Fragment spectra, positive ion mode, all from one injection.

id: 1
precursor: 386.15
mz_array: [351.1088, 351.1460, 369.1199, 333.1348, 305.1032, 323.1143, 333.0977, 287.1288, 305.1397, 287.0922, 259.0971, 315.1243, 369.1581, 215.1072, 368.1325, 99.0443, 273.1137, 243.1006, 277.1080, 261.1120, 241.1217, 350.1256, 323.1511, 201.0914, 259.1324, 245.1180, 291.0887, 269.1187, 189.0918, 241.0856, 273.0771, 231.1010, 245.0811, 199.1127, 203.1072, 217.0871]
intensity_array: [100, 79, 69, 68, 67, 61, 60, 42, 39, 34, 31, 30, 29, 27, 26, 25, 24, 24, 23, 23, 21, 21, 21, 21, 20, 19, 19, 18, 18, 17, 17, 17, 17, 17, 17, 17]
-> Probably not a sample metabolite as such: calcium adduct ion, CaC16H28NO7+. (p = 0.64). RT = 213 s

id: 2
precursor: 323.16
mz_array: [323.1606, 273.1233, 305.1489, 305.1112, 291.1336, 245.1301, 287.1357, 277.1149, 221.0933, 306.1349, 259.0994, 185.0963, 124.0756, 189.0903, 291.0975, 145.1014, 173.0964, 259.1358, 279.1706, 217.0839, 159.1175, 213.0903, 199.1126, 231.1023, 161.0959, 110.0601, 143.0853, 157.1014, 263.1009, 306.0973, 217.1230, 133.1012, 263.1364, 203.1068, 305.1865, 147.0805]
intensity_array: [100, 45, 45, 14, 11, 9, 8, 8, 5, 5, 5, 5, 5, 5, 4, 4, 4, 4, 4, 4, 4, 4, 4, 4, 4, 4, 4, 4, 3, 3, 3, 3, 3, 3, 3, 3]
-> By mass alone: 159.1175 C12H15+, 157.1014 C12H13+, 145.1014 C11H13+, 143.0853 C11H11+, 133.1012 C10H13+, 124.0756 C7H10NO+, 110.0601 C6H8NO+. No confident formula. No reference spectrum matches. RT = 211 s

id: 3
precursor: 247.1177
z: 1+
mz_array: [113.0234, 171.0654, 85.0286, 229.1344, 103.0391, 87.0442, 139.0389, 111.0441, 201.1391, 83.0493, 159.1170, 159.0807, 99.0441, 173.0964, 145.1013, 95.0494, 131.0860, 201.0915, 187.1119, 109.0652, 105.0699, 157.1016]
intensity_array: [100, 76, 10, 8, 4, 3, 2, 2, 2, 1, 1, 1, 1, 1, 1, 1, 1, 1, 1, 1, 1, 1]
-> By mass alone: 171.0654 C8H11O4+, 113.0234 C5H5O3+, 85.0286 C4H5O2+. No confident formula. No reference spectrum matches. RT = 214 s

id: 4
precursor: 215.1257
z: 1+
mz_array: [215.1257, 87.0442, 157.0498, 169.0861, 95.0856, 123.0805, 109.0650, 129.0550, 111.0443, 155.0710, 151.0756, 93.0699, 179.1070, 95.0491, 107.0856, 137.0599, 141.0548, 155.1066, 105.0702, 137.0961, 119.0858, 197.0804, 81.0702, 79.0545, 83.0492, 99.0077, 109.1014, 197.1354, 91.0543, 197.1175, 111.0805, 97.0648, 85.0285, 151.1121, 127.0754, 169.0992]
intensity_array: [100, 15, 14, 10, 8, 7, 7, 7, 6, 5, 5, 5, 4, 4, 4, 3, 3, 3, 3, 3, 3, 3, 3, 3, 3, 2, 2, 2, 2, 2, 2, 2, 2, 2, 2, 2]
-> By mass alone: 155.0710 C8H11O3+, 141.0548 C7H9O3+. No confident formula. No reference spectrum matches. RT = 209 s

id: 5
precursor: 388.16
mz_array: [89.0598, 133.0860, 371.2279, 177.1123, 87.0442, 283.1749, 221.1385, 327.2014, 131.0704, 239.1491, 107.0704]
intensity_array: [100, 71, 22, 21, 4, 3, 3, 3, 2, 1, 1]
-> By mass alone: 133.0860 C6H13O3+, 89.0598 C4H9O2+. No confident formula. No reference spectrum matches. RT = 212 s

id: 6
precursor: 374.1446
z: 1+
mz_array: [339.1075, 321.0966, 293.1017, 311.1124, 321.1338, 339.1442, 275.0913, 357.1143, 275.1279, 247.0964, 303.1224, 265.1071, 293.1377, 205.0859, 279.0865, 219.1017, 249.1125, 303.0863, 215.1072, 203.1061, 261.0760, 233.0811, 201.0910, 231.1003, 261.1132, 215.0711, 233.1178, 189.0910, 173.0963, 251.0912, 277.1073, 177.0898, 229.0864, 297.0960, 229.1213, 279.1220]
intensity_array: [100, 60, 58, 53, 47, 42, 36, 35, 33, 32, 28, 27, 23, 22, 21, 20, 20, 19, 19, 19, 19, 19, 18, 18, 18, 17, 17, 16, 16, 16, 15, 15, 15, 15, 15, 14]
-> No confident formula. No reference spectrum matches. RT = 213 s

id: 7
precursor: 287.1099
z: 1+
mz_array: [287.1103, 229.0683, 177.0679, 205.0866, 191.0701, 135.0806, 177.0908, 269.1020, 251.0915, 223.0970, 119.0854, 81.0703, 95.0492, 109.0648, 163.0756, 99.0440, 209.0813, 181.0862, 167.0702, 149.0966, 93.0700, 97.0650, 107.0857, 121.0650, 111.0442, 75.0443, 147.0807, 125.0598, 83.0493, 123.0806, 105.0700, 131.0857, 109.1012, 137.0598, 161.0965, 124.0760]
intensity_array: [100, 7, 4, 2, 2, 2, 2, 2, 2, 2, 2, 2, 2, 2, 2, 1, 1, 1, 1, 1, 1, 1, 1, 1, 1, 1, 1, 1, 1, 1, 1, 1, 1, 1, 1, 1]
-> Probably not a sample metabolite as such: calcium adduct ion, CaC11H23N2O2S+. (p = 0.52). RT = 213 s

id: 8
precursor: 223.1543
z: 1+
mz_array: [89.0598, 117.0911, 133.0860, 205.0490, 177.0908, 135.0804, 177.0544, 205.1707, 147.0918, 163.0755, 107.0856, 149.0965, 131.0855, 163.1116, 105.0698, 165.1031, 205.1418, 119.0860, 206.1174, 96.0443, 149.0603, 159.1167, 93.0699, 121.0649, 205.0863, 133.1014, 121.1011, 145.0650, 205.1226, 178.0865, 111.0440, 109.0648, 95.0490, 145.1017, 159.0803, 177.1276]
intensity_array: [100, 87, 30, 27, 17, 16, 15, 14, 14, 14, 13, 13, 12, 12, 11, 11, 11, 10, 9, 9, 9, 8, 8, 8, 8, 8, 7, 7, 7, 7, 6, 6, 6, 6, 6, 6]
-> By mass alone: 147.0918 C9H11N2+, 133.0860 C6H13O3+, 117.0911 C6H13O2+, 96.0443 C5H6NO+, 89.0598 C4H9O2+. No confident formula. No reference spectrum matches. RT = 212 s

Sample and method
Source given for the study: environmental samples
Acquired on: Q Exactive
Extract: solid-phase extraction (PPL)
Setting: coral reef, Moorea
Material: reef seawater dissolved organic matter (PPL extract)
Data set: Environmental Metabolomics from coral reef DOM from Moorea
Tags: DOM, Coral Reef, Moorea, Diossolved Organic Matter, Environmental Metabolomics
